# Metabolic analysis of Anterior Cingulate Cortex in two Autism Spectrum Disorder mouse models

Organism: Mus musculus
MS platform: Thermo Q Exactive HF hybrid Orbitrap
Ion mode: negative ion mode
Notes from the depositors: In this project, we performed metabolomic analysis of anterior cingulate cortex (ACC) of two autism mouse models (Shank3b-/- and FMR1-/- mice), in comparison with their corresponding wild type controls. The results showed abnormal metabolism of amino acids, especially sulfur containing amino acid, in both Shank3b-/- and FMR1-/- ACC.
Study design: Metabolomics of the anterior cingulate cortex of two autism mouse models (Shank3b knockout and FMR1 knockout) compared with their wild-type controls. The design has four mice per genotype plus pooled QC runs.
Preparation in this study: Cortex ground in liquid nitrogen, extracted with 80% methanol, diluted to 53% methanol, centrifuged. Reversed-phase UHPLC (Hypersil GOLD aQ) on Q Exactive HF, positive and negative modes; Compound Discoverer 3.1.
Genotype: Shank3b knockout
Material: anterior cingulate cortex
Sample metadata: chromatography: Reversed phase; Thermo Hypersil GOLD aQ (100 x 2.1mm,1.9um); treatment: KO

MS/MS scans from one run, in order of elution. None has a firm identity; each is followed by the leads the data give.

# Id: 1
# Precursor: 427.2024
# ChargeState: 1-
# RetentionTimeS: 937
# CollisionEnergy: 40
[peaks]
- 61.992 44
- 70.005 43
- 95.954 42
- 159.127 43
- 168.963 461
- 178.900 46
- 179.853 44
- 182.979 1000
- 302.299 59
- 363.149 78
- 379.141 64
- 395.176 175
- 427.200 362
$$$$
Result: Precursor loses CH4O to 395.176. Formula candidates: C18H35O9S- 0.13.

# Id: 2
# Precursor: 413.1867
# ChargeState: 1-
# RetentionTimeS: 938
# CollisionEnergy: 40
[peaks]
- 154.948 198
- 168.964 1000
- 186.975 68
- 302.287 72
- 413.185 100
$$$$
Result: Formula candidates: C17H33O9S- 0.20.

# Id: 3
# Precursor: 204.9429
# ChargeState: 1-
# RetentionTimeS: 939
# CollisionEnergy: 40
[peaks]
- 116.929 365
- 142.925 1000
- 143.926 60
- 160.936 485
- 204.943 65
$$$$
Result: Reads as inorganic or metal-containing ion. (p = 0.80)

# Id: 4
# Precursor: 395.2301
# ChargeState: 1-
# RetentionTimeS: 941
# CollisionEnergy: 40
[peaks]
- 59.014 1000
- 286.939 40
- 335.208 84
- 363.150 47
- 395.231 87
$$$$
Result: Formula candidates: C18H35O9- 0.79. Assuming C18H35O9-: main product ions: 335.208 C16H31O7-, 59.014 C2H3O2-.

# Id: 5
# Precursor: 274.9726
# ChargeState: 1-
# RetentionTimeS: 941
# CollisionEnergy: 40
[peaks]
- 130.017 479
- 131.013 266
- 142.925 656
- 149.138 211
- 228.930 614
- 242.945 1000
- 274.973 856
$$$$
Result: Reads as inorganic or metal-containing ion. (p = 0.80)

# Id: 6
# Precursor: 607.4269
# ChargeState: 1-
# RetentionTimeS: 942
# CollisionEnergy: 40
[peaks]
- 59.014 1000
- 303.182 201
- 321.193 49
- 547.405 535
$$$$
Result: Precursor loses C2H4O2 to 547.405. Formula candidates: C32H63O8S- 0.20.

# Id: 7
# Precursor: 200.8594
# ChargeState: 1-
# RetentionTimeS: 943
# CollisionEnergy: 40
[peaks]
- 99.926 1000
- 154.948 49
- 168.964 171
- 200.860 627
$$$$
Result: Reads as inorganic or metal-containing ion. (p = 0.80)

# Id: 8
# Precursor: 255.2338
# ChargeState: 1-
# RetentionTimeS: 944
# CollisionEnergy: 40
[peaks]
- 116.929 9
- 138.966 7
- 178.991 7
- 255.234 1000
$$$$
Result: Ion formula C16H31O2-; adduct and structure open. Possibly formed in the source.

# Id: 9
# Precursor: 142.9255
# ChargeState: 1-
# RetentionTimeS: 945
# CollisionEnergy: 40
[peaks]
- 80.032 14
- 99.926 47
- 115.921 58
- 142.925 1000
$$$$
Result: Ion formula probably C3BrN2-. This scan alone may not settle the call.

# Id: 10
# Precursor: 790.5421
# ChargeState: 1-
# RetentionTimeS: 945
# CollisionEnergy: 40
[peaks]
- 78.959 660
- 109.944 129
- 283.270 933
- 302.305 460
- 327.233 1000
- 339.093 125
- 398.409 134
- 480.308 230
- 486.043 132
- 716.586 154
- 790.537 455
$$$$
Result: Ion formula C45H77NO8P-; adduct and structure open. This scan alone may not settle the call.

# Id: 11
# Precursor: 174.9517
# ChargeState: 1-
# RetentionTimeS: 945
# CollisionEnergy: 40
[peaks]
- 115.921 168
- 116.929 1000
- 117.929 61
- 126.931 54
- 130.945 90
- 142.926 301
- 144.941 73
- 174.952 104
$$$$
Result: Reads as inorganic or metal-containing ion. (p = 0.80)

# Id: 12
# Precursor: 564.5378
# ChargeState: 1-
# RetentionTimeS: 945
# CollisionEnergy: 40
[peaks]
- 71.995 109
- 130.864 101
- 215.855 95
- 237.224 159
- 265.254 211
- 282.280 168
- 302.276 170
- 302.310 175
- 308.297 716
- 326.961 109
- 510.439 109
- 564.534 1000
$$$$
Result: Formula candidates: C36H70NO3- 0.74. Assuming C36H70NO3-: main product ions: 308.297 C20H38NO-, 282.280 C18H36NO-, 265.254 C18H33O-, 237.224 C16H29O-. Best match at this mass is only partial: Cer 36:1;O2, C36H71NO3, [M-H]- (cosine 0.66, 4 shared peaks).

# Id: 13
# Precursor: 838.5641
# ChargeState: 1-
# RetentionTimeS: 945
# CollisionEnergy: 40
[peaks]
- 78.959 598 (O3P-)
- 233.015 352
- 283.265 1000 (C18H35O2-)
- 302.286 542 (C21H36N-)
- 415.659 345
- 419.257 405 (C21H40O6P-)
- 455.508 338
- 522.907 342
$$$$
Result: Ion formula probably C46H81NO10P-. This scan alone may not settle the call. (p = 0.81)

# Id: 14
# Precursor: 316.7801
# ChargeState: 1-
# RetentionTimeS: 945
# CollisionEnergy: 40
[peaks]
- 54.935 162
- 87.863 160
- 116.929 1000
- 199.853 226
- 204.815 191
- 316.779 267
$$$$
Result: Reads as inorganic or metal-containing ion. (p = 0.65)

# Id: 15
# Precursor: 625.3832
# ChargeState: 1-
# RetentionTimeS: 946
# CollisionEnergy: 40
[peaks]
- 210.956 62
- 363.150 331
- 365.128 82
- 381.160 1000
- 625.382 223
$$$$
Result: Formula candidates: C31H61O8S2- 0.88. Top candidate: [M-H]- of C31H62O8S2. Assuming C31H61O8S2-: fragments: 381.160 C16H29O8S-, 365.128 C15H25O8S-, 363.150 C16H27O7S-, 210.956 C4H3O8S-.

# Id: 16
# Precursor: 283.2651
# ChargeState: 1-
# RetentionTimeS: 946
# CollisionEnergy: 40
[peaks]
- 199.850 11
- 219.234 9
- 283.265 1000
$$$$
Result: Ion formula probably C18H35O2-. This scan alone may not settle the call.

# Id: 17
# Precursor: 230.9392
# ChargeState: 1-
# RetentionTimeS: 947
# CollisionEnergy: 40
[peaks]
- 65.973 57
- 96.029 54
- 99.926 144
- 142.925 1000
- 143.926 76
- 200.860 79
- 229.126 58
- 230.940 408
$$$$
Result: Reads as inorganic or metal-containing ion. (p = 0.80) The spectrum may be mixed.

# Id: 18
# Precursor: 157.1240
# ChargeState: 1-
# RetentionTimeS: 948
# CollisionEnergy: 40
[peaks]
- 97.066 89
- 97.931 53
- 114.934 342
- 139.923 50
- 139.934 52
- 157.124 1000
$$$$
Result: Ion C9H17O2-, likely [M-H]- of C9H18O2; structure open.

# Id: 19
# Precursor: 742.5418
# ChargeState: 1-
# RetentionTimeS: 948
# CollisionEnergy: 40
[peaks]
- 281.250 1000 (C18H33O2-)
- 302.272 189 (C17H36NO3-)
- 302.305 177
- 589.664 106
- 723.198 102
- 742.535 219 (C41H77NO8P- precursor)
$$$$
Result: Ion C41H77NO8P-, likely [M-H]- of C41H78NO8P; structure open. Likely class: Glycerophospholipids. (p = 0.84)

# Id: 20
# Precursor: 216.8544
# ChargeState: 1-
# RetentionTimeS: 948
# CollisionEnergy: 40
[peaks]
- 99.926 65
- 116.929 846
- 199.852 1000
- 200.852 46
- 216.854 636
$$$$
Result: Reads as inorganic or metal-containing ion. (p = 0.80)

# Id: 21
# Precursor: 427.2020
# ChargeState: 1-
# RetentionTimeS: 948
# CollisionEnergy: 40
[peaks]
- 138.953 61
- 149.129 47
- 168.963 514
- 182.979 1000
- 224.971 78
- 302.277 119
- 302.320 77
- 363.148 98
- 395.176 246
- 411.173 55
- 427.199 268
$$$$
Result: Precursor loses CH4O to 395.176. Formula candidates: C18H35O9S- 0.16.

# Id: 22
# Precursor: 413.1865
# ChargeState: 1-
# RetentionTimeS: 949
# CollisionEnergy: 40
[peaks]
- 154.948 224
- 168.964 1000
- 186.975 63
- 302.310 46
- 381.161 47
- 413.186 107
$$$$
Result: Formula candidates: C17H33O9S- 0.11.

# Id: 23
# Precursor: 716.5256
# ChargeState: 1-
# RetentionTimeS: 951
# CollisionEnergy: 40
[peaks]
- 78.959 1000 (O3P-)
- 255.233 535 (C16H31O2-)
- 281.249 603 (C18H33O2-)
- 302.278 450
- 302.316 539
- 553.656 289
$$$$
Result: Probably PE 34:1, C39H76NO8P, as [M-H]-. (p = 0.80)

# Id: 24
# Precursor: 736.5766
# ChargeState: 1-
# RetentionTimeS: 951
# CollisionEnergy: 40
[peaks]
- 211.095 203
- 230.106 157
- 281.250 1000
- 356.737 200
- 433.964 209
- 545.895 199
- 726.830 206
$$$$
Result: Ion formula probably C43H78NO8-. This scan alone may not settle the call. Much of the strong signal is not assigned to this ion.

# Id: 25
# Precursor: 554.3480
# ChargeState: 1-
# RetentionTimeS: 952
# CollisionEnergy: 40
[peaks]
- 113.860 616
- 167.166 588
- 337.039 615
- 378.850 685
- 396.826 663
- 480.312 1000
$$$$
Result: Tentatively the lipid LPC 16:0 (C24H50NO7P, [M+CH3COO]-). Much of the strong signal is not assigned to this ion.

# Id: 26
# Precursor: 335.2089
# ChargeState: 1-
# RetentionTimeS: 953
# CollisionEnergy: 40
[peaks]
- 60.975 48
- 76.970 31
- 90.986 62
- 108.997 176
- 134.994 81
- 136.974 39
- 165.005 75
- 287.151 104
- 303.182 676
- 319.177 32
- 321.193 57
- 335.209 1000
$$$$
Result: Precursor loses CH4O to 303.182. Formula candidates: C16H31O7- 0.86. Top candidate: [M-H]- of C16H32O7. Assuming C16H31O7-: main product ions: 321.193 C15H29O7-, 319.177 C15H27O7-, 303.182 C15H27O6-, 287.151 C14H23O6-, 165.005 C4H5O7-, 136.974 C2HO7-, 134.994 C3H3O6-.

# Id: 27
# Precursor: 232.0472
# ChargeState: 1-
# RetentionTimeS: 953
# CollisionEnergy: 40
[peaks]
- 59.014 729 (C2H3O2- (C6H7NO5 lost))
- 186.160 106
- 219.268 99
- 232.047 1000 (C8H10NO7- precursor)
$$$$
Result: Ion formula probably C8H10NO7-. This scan alone may not settle the call. (p = 0.78).
Chance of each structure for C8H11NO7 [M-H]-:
2,3-diacetyloxy-4-amino-4-oxobutanoic acid, CC(=O)OC(C(N)=O)C(OC(C)=O)C(=O)O (17%)
CC(=O)OC1COC2C(O[N+](=O)[O-])COC12 (4%)
not listed (79%)

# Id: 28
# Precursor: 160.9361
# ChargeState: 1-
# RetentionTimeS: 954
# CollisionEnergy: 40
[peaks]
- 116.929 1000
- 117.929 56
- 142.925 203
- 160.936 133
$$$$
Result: Reads as inorganic or metal-containing ion. (p = 0.80)

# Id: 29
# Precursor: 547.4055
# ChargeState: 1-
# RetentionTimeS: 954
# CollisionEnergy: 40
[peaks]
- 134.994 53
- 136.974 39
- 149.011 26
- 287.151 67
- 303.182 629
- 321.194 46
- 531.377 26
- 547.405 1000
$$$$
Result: Formula candidates: C30H59O6S- 0.40.
